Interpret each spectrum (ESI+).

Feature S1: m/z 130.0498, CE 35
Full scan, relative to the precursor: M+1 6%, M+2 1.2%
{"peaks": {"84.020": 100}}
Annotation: Ion formula C5H8NO3+; adduct and structure open. This scan alone may not settle the call. Estimated probability 0.98. Elutes at 537 s.

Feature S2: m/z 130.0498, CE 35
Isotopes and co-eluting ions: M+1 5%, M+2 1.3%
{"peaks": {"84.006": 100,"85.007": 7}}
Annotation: Ion formula probably C5H8NO3+. This scan alone may not settle the call. Much of the strong signal is not assigned to this ion. Elutes at 547 s.

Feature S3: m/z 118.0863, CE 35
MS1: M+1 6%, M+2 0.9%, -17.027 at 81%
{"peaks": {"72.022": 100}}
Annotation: Ion formula probably C5H12NO2+. This scan alone may not settle the call. Estimated probability 0.70. Elutes at 550 s.

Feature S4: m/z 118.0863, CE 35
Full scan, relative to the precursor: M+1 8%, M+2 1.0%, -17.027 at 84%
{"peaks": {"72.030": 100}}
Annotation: Ion formula probably C5H12NO2+. This scan alone may not settle the call. Much of the strong signal is not assigned to this ion. Elutes at 552 s.

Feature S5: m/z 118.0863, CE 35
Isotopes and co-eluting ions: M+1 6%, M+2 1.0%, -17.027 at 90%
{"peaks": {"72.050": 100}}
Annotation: Ion formula probably C5H12NO2+. This scan alone may not settle the call. Much of the strong signal is not assigned to this ion. Elutes at 554 s.

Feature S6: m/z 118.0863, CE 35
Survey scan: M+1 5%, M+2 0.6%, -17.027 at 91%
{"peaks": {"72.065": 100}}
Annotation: Ion formula probably C5H12NO2+. This scan alone may not settle the call. Much of the strong signal is not assigned to this ion. Elutes at 556 s.

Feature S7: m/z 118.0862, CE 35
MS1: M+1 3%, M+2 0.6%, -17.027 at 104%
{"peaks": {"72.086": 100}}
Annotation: Ion formula probably C5H12NO2+. This scan alone may not settle the call. Much of the strong signal is not assigned to this ion. Elutes at 559 s.

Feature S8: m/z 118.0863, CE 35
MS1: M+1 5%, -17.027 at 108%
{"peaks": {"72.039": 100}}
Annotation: Ion formula probably C5H12NO2+. This scan alone may not settle the call. Much of the strong signal is not assigned to this ion. Elutes at 561 s.

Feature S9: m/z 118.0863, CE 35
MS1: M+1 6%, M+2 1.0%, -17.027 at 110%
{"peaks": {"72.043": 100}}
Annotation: Ion formula probably C5H12NO2+. This scan alone may not settle the call. Estimated probability 0.86. Elutes at 563 s.
Annotated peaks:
- 72.043 C3H6NO+ (loss of C2H6O)

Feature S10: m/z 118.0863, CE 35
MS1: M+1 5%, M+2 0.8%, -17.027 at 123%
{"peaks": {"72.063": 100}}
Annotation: Ion formula probably C5H12NO2+. This scan alone may not settle the call. Much of the strong signal is not assigned to this ion. Elutes at 566 s.

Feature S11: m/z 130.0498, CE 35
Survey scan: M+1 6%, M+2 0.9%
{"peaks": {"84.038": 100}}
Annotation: Ion formula C5H8NO3+; adduct and structure open. This scan alone may not settle the call. Much of the strong signal is not assigned to this ion. Elutes at 574 s.

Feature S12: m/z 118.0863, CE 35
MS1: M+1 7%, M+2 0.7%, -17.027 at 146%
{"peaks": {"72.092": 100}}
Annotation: Ion formula probably C5H12NO2+. This scan alone may not settle the call. Elutes at 580 s.

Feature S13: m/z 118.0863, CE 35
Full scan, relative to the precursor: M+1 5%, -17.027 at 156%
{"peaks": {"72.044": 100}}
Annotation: Ion formula probably C5H12NO2+. This scan alone may not settle the call. Estimated probability 0.86. Elutes at 582 s.
Annotated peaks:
- 72.044 C3H6NO+ (loss of C2H6O)

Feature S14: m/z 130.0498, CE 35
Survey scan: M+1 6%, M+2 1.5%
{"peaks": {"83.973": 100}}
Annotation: Ion formula C5H8NO3+; adduct and structure open. This scan alone may not settle the call. Much of the strong signal is not assigned to this ion. Elutes at 584 s.

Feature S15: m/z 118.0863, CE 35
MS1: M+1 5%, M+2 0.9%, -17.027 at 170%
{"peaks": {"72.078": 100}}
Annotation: Ion formula C5H12NO2+; adduct and structure open. Elutes at 594 s.

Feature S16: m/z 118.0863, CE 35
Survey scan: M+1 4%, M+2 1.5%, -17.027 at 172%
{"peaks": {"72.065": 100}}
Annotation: Ion formula probably C5H12NO2+. This scan alone may not settle the call. Much of the strong signal is not assigned to this ion. Elutes at 596 s.

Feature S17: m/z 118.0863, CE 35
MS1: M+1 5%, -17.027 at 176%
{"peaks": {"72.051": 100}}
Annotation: Ion formula probably C5H12NO2+. Much of the strong signal is not assigned to this ion. Elutes at 599 s.

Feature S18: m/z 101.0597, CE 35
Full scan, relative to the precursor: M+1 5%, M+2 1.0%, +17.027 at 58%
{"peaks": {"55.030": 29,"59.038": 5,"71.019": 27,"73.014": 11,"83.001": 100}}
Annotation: Ion formula probably C5H9O2+. Another ion of the same compound would help confirm this. Much of the strong signal is not assigned to this ion. Elutes at 600 s.

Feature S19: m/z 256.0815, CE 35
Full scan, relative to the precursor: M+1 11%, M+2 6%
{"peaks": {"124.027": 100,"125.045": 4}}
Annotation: Ion formula probably C11H14NO6+. This scan alone may not settle the call. Much of the strong signal is not assigned to this ion. Elutes at 606 s.

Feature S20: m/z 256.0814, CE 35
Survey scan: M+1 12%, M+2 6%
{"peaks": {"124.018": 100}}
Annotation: [M+H]+ of C11H13NO6; best candidate, uncertain: ribosylnicotinic acid, O=C([O-])c1ccc[n+](C2OC(CO)C(O)C2O)c1. This scan alone may not settle the call. Estimated probability 0.65. Elutes at 609 s.
Structure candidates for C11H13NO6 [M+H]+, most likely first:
- 0.65 ribosylnicotinic acid, O=C([O-])c1ccc[n+](C2OC(CO)C(O)C2O)c1
- 0.03 O=C([O-])c1ccc[n+](C2OCC(O)C(O)C2O)c1
- 0.32 not listed

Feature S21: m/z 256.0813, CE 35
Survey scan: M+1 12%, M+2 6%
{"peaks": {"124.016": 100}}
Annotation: Ion formula probably C11H14NO6+. This scan alone may not settle the call. Estimated probability 0.90. Elutes at 611 s.

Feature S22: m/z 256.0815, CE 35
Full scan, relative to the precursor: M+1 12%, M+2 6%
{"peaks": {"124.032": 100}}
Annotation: Ion formula probably C11H14NO6+. This scan alone may not settle the call. Estimated probability 0.90. Elutes at 613 s.

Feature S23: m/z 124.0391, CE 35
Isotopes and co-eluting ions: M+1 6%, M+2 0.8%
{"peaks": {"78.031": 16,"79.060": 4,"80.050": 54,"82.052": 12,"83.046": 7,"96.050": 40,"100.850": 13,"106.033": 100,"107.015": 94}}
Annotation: Ion formula C6H6NO2+; adduct and structure open. Much of the strong signal is not assigned to this ion. Elutes at 620 s.

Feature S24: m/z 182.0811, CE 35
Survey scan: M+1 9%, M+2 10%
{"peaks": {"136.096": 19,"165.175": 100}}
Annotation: Ion formula C9H12NO3+; adduct and structure open. This scan alone may not settle the call. Much of the strong signal is not assigned to this ion. Elutes at 622 s.

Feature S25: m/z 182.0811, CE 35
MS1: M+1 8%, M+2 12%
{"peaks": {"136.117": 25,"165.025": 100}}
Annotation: Ion formula C9H12NO3+; adduct and structure open. This scan alone may not settle the call. Much of the strong signal is not assigned to this ion. Elutes at 624 s.

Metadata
Listed for the study as a whole: Physcomitrium patens, blank sample
MS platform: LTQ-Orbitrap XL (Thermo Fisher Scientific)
Sample: tissue: gametophore; strain: Gransden; treatment: 18O treatment; organism: Physcomitrium patens
Study: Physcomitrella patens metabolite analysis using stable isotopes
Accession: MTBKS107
